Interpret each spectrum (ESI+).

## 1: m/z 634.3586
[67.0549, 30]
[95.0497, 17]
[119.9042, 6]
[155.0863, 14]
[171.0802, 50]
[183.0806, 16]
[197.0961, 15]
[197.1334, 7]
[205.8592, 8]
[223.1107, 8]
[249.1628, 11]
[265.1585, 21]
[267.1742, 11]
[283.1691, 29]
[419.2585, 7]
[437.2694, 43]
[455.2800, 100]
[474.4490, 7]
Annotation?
Ion C34H52NO10+, likely [M+NH4]+ of C34H48O10; structure open. Estimated probability 0.71.
Peaks: 67.0549 = C5H7+; 95.0497 = C6H7O+; 155.0863 = C12H11+; 171.0802 = C12H11O+; 183.0806 = C13H11O+; 197.0961 = C14H13O+; 197.1334 = C15H17+; 265.1585 = C19H21O+; 267.1742 = C19H23O+; 283.1691 = C19H23O2+; 437.2694 = C28H37O4+; 455.2800 = C28H39O5+

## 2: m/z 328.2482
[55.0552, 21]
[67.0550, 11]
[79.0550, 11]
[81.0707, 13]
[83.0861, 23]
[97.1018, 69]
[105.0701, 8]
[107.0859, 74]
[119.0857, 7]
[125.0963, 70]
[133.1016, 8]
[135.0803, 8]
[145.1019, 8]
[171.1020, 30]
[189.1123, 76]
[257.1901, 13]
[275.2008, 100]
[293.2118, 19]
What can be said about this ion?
Ion C18H34NO4+, likely [M+NH4]+ of C18H30O4; structure open. Estimated probability 0.78.
Peaks: 55.0552 = C4H7+; 67.0550 = C5H7+; 79.0550 = C6H7+; 81.0707 = C6H9+; 83.0861 = C6H11+; 97.1018 = C7H13+; 105.0701 = C8H9+; 107.0859 = C8H11+; 119.0857 = C9H11+; 125.0963 = C8H13O+; 133.1016 = C10H13+; 135.0803 = C9H11O+; 145.1019 = C11H13+; 171.1020 = C9H15O3+; 189.1123 = C9H17O4+; 257.1901 = C18H25O+ (loss of H9NO3); 275.2008 = C18H27O2+ (loss of 2 H2O + NH3); 293.2118 = C18H29O3+ (loss of H2O + NH3)

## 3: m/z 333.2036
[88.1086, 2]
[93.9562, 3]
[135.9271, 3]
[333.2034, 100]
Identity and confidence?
The ion is C18H30NaO4+. This ion alone may not settle the call.

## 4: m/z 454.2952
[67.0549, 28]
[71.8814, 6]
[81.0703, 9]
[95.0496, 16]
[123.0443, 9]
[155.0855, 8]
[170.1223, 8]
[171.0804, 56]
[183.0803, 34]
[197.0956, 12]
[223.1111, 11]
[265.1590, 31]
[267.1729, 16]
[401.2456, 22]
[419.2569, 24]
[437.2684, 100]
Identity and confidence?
Ion C28H40NO4+, likely [M+NH4]+ of C28H36O4; structure open.

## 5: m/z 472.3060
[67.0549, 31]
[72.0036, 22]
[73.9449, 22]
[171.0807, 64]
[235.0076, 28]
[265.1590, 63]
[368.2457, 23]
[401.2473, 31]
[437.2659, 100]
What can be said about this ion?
Ion formula probably C28H42NO5+.

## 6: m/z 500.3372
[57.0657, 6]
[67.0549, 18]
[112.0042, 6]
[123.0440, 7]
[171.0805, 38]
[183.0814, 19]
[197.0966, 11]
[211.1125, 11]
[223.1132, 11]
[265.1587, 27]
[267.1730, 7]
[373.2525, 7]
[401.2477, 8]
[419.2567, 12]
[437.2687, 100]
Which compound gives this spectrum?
Ion formula probably C30H46NO5+. Estimated probability 0.76.
Peaks: 67.0549 = C5H7+; 112.0042 = C4H2NO3+; 123.0440 = C7H7O2+; 171.0805 = C12H11O+; 183.0814 = C13H11O+; 197.0966 = C14H13O+; 211.1125 = C15H15O+; 223.1132 = C16H15O+; 265.1587 = C19H21O+; 401.2477 = C28H33O2+ (loss of C2H13NO3); 437.2687 = C28H37O4+ (loss of C2H9NO)

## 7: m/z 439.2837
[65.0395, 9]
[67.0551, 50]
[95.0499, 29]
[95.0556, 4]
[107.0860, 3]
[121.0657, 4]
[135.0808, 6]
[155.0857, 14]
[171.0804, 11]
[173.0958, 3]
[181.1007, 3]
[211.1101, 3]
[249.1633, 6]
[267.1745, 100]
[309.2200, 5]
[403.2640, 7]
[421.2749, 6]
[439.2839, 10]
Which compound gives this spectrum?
Ion C28H39O4+, likely [M+H]+ of C28H38O4; structure open. Likely class: Steroids and steroid derivatives. Estimated probability 0.71.
Peaks: 65.0395 = C5H5+; 67.0551 = C5H7+; 95.0499 = C6H7O+; 135.0808 = C9H11O+; 155.0857 = C12H11+; 171.0804 = C12H11O+; 267.1745 = C19H23O+; 403.2640 = C28H35O2+ (loss of 2 H2O); 421.2749 = C28H37O3+ (loss of H2O); 439.2839 = C28H39O4+ precursor

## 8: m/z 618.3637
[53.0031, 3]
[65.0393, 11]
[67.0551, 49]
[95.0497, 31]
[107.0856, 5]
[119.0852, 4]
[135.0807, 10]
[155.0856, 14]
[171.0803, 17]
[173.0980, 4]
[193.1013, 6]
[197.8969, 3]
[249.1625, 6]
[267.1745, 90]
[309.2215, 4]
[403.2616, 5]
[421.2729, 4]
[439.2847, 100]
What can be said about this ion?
Ion formula probably C34H52NO9+. Estimated probability 0.66.
Peaks: 65.0393 = C5H5+; 67.0551 = C5H7+; 95.0497 = C6H7O+; 107.0856 = C8H11+; 135.0807 = C9H11O+; 155.0856 = C12H11+; 171.0803 = C12H11O+; 193.1013 = C15H13+; 267.1745 = C19H23O+; 309.2215 = C22H29O+; 439.2847 = C28H39O4+
